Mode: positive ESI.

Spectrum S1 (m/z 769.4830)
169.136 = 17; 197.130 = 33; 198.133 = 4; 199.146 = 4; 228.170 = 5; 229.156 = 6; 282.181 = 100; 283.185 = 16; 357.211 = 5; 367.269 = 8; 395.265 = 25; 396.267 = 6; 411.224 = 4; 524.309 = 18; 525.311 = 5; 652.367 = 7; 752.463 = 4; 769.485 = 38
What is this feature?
Best ion formula, uncertain: C36H65N8O10+. (p = 0.60). RT = 7.2 min.
Fragment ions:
- 769.485 = C36H65N8O10+ precursor
- 652.367 = C30H50N7O9+
- 229.156 = C11H21N2O3+
- 199.146 = C10H19N2O2+
- 197.130 = C10H17N2O2+
- 169.136 = C9H17N2O+

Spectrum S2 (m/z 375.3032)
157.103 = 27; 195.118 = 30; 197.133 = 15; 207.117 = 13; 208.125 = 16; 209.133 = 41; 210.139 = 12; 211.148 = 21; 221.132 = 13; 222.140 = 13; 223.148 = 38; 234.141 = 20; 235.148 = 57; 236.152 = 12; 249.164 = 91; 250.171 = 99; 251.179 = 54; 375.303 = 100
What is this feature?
Small ions: 157.103 C12H13+. Formula candidates: C20H43N2O2S+ 0.13. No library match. RT = 7.9 min

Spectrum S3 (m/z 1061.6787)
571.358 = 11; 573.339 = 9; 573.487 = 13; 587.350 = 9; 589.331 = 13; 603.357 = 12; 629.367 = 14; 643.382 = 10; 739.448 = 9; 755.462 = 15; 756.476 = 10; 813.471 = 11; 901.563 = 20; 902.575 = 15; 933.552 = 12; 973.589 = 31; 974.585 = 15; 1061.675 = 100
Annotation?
No formula scored well. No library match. RT = 8.2 min

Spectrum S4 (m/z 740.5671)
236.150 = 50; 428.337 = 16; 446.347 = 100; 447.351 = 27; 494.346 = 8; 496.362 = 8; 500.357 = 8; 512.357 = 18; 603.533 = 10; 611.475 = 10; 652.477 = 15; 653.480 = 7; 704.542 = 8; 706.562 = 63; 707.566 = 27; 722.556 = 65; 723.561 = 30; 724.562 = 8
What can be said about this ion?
Best ion formula, uncertain: C42H78NO9+. (p = 0.56). RT = 8.2 min.
Fragment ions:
- 722.556 = C42H76NO8+
- 652.477 = C37H66NO8+
- 611.475 = C39H63O5+
- 512.357 = C28H50NO7+
- 500.357 = C27H50NO7+
- 446.347 = C24H48NO6+
- 428.337 = C24H46NO5+
- 236.150 = C10H22NO5+

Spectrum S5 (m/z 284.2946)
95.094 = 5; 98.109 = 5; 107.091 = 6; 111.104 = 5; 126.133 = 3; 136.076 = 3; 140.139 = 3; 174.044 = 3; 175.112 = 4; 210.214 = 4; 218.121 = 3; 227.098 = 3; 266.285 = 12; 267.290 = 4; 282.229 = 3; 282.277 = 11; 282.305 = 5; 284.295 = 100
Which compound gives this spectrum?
Ion C18H38NO+, likely [M+H]+ of C18H37NO; structure open. RT = 8.5 min

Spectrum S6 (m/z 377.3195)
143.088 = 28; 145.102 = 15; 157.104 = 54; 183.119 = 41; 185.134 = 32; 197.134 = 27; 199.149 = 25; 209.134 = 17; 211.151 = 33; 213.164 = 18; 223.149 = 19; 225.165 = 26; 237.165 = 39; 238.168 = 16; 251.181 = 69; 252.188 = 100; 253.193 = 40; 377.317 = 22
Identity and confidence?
Best ion formula, uncertain: C28H41+. (p = 0.73). RT = 8.9 min.
Fragment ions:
- 252.188 = C19H24+•
- 251.181 = C19H23+
- 237.165 = C18H21+
- 225.165 = C17H21+
- 223.149 = C17H19+
- 213.164 = C16H21+
- 209.134 = C16H17+
- 199.149 = C15H19+
- 197.134 = C15H17+
- 185.134 = C14H17+
- 183.119 = C14H15+
- 145.102 = C11H13+
Ranked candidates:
- 0.08 CC(C)C(C)C=CC(C)C1CC=C2C3=C(CCC21C)C1(C)CCC(O)CC1=CC3 as [M+H-H2O]+
- 0.07 CC(C)C(C)C=CC(C)C1CCC2C3=CC=C4C=CCCC4(C)C3=CCC21C as [M+H]+
- 0.85 none of these

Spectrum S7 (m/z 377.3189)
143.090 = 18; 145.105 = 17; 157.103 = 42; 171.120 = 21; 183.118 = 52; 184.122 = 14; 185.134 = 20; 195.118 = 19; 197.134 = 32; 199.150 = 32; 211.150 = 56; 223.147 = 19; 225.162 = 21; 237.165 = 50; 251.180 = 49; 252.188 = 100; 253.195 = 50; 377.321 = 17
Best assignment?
Best ion formula, uncertain: C28H41+. (p = 0.73). RT = 9.0 min.
Fragment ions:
- 377.321 = C28H41+ precursor
- 253.195 = C19H25+
- 252.188 = C19H24+•
- 251.180 = C19H23+
- 237.165 = C18H21+
- 211.150 = C16H19+
- 199.150 = C15H19+
- 197.134 = C15H17+
- 195.118 = C15H15+
- 185.134 = C14H17+
- 183.118 = C14H15+
- 157.103 = C12H13+
Ranked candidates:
- 0.08 CC(C)C(C)C=CC(C)C1CC=C2C3=C(CCC21C)C1(C)CCC(O)CC1=CC3 as [M+H-H2O]+
- 0.07 CC(C)C(C)C=CC(C)C1CCC2C3=CC=C4C=CCCC4(C)C3=CCC21C as [M+H]+
- 0.85 none of these

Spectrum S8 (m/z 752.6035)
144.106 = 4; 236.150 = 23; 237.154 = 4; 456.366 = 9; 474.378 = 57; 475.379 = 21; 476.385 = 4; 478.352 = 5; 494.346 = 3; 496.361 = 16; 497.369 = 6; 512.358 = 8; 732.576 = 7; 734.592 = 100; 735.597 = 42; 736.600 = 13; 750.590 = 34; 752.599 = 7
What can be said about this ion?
Best ion formula, uncertain: C44H82NO8+. This scan alone may not settle the call. (p = 0.72). RT = 9.0 min.
Fragment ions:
- 752.599 = C44H82NO8+ precursor
- 734.592 = C44H80NO7+
- 512.358 = C28H50NO7+
- 474.378 = C26H52NO6+
- 236.150 = C10H22NO5+

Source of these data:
Sample origin: Trachymyrmex septentrionalis fungus garden with Trichoderma
MS platform: impact
Sample: extract: dichloromethane-methanol 2:1; material: fungus garden
Project: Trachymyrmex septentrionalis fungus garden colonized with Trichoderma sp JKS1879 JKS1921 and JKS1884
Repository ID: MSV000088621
